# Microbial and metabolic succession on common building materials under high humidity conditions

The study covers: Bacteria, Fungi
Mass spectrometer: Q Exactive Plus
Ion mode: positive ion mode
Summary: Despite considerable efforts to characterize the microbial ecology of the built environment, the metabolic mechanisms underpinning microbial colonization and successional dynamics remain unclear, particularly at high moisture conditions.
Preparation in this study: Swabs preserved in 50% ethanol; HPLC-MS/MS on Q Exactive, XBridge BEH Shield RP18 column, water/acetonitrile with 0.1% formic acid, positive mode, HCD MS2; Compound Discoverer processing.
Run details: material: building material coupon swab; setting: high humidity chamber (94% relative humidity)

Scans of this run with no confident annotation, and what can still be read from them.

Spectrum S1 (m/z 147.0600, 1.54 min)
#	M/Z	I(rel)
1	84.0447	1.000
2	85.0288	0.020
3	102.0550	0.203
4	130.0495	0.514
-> Low-mass fragments fit 84.0447 C4H6NO+. Possible markers: 84.0447 (glutamate or glutamine fragment).

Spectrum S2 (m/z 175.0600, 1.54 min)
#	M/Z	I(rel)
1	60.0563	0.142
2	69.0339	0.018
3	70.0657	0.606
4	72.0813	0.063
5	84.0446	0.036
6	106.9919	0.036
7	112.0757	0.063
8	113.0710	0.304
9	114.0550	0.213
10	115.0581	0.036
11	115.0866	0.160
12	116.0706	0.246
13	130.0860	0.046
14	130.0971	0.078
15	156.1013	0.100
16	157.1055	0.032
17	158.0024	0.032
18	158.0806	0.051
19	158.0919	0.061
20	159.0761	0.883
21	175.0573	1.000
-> Low-mass fragments fit 114.0550 C5H8NO2+, 112.0757 C6H10NO+, 70.0657 C4H8N+. Possible markers: 70.0657 (proline immonium).

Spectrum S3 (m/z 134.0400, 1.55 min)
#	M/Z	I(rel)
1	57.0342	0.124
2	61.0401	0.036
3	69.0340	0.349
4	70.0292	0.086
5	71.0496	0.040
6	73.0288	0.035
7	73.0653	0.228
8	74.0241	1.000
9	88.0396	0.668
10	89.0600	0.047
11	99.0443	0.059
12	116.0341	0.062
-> Low-mass fragments fit 73.0653 C4H9O+, 70.0292 C3H4NO+, 57.0342 C3H5O+.

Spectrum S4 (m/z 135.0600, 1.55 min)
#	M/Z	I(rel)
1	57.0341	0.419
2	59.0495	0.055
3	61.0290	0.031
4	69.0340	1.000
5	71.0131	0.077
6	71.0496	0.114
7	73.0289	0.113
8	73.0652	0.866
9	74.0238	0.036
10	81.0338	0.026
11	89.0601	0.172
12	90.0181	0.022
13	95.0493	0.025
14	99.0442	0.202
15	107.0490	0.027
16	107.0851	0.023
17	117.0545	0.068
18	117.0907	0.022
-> Low-mass fragments fit 73.0652 C4H9O+, 71.0496 C4H7O+, 59.0495 C3H7O+, 57.0341 C3H5O+.

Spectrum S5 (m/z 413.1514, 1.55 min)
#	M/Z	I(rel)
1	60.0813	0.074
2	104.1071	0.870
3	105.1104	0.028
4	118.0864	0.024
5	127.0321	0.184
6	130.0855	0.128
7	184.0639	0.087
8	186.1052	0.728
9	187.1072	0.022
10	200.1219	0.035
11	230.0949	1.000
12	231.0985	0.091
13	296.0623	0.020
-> Tentative composition C16H26N2NaO9+. Another ion of the same compound would help confirm this. (p = 0.52)

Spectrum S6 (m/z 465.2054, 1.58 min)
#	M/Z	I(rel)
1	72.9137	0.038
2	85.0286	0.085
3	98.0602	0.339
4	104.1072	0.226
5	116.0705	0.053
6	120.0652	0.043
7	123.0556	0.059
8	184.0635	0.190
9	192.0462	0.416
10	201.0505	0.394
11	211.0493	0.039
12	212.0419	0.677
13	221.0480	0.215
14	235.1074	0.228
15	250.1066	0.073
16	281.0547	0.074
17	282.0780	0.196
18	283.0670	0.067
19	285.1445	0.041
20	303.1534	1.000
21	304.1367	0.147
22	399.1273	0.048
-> Losses from the precursor: C6H10O5 to 303.1534. Fragment formulas: 303.1534 C13H23N2O6+, 201.0505 C7H9N2O5+. Tentative composition C19H33N2O11+. (p = 0.51)

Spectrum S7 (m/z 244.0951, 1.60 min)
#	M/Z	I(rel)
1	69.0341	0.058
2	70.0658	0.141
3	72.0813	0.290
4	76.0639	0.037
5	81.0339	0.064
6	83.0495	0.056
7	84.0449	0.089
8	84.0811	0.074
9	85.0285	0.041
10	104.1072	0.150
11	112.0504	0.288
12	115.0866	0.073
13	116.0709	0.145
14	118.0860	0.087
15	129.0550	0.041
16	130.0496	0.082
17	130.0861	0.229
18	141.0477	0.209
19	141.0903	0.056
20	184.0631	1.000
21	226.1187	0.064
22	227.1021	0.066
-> Low-mass fragments fit 116.0709 C5H10NO2+, 104.1072 C5H14NO+, 84.0449 C4H6NO+, 72.0813 C4H10N+, 70.0658 C4H8N+.

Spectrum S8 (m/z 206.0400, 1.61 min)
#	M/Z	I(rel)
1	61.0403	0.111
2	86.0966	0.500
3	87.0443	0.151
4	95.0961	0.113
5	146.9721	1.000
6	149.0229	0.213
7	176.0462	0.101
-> Unassigned.

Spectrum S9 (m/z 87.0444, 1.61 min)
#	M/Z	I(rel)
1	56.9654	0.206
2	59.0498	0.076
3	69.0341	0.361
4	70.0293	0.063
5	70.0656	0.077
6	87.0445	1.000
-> Losses from the precursor: H2O to 69.0341, CO to 59.0498. Low-mass fragments fit 69.0341 C4H5O+, 59.0498 C3H7O+.

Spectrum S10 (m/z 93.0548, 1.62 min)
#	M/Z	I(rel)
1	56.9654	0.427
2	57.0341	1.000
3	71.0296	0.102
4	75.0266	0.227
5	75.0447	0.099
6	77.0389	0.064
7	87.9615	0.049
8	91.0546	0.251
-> Losses from the precursor: 2 H2O to 57.0341. Composition C3H9O3+; not identified further. A better scan would help confirm this.

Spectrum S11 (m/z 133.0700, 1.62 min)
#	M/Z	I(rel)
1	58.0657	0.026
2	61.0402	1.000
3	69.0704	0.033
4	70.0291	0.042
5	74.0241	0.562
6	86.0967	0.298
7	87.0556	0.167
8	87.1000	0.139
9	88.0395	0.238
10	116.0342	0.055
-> Unknown.

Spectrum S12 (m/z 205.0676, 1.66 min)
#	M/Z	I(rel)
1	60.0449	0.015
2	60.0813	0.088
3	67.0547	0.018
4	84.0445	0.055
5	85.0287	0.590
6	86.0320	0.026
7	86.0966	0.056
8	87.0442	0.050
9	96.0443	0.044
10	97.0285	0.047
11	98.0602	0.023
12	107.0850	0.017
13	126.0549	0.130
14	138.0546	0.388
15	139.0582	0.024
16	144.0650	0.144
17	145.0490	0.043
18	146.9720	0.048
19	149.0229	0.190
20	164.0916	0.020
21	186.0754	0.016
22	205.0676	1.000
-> Fragments: 87.0442 C4H7O2+, 85.0287 C4H5O2+. Likely Mannitol, OCC(O)C(O)C(O)C(O)CO or a close isomer (C6H14O6, [M+Na]+).

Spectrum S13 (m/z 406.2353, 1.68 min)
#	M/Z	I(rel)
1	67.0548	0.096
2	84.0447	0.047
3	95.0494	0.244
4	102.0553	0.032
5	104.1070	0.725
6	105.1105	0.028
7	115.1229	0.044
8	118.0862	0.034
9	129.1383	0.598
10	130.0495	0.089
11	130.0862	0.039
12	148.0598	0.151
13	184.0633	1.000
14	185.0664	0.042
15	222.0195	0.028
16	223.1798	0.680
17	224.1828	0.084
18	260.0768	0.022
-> Low-mass fragments fit 130.0495 C5H8NO3+, 129.1383 C7H17N2+, 104.1070 C5H14NO+, 95.0494 C6H7O+, 67.0548 C5H7+. Possible markers: 104.1070 (choline). Candidate ion formulas, none certain: C18H36N3O5S+ (score 0.13, explains 89%).

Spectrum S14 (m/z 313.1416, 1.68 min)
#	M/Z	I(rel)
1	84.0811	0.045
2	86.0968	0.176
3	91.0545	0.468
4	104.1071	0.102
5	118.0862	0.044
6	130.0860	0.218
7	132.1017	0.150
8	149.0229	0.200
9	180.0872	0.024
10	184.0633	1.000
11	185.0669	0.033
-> Low-mass fragments fit 104.1071 C5H14NO+, 91.0545 C7H7+, 86.0968 C5H12N+. Possible markers: 91.0545 (benzyl or tropylium), 86.0968 (leucine or isoleucine immonium). Candidate ion formulas, none certain: C14H22ClN4O2+ (score 0.08, explains 90%).

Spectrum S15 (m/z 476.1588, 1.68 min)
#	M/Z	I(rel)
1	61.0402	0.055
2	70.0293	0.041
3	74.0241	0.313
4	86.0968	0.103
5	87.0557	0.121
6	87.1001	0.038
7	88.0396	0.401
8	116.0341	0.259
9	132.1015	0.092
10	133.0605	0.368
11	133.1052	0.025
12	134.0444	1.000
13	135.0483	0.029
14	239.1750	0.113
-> Low-mass fragments fit 116.0341 C4H6NO3+, 88.0396 C3H6NO2+, 87.0557 C3H7N2O+, 86.0968 C5H12N+, 74.0241 C2H4NO2+.

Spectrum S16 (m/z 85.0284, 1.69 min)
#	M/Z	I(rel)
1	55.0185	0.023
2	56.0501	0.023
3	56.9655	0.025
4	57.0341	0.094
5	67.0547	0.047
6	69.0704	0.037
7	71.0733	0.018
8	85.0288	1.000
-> Losses from the precursor: CO to 57.0341, CH2O to 55.0185. Composition C4H5O2+; not identified further. A better scan would help confirm this.

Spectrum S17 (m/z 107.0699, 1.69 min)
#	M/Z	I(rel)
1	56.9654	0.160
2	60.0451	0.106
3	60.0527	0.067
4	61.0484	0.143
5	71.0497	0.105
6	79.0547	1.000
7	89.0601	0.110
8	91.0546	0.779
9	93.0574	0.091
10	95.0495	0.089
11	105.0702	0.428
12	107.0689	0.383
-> Losses from the precursor: H2O to 89.0601, 2 H2O to 71.0497. Main product ions: 89.0601 C4H9O2+, 71.0497 C4H7O+. Composition C4H11O3+; not identified further. Some main peaks are unassigned, so the spectrum may be mixed.

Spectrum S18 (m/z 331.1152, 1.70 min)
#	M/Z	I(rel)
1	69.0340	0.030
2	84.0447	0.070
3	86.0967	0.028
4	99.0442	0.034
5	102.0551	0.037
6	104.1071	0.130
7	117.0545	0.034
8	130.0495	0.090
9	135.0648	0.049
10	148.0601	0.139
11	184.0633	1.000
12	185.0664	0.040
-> Low-mass fragments fit 130.0495 C5H8NO3+, 104.1071 C5H14NO+, 84.0447 C4H6NO+.

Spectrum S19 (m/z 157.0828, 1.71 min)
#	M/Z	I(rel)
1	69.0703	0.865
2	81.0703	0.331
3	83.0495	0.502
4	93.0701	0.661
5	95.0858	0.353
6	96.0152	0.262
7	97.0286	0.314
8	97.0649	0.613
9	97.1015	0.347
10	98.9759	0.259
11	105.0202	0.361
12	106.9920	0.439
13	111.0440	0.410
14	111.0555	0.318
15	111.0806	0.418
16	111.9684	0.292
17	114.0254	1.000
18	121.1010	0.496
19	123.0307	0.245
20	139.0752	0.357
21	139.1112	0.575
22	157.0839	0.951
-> Tentative composition C6H14NaO3+. A better scan would help confirm this. Some main peaks are unassigned, so the spectrum may be mixed.

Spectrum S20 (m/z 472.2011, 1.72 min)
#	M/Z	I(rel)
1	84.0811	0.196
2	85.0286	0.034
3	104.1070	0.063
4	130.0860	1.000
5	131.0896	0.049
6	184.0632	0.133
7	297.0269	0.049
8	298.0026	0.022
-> Peaks explained: 130.0860 C6H12NO2+, 84.0811 C5H10N+. C18H34NO13+; most likely C18H33NO13 as [M+H]+. No structure assigned. (p = 0.86)

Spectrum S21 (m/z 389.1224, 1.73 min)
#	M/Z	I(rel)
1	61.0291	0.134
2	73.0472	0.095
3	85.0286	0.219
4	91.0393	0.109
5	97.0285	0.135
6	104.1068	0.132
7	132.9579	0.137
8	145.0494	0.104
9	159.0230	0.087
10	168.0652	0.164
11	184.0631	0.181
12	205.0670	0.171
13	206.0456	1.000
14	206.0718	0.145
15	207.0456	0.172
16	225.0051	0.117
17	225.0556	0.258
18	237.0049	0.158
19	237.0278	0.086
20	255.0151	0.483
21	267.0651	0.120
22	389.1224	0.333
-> Low-mass fragments fit 104.1068 C5H14NO+, 97.0285 C5H5O2+, 91.0393 C3H7O3+, 85.0286 C4H5O2+, 61.0291 C2H5O2+.

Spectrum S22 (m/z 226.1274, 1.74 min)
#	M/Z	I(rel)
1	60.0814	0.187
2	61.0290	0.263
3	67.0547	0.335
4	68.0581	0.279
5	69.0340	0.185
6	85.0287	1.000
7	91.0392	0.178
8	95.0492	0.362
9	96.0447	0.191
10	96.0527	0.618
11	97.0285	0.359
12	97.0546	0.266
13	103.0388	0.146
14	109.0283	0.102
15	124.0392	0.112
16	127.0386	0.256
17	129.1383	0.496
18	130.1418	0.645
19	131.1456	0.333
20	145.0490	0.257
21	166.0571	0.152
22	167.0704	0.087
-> Fragment formulas: 97.0285 C5H5O2+, 95.0492 C6H7O+, 85.0287 C4H5O2+. [M+NH4]+ of C8H16O6; a weak lead is Eleutheroside C, CCOC1OC(CO)C(O)C(O)C1O or something close to it. Class: Organooxygen compounds. (p = 0.50).
Structure candidates for C8H16O6 [M+NH4]+, most likely first: Eleutheroside C, CCOC1OC(CO)C(O)C(O)C1O (0.23) | other (0.77)
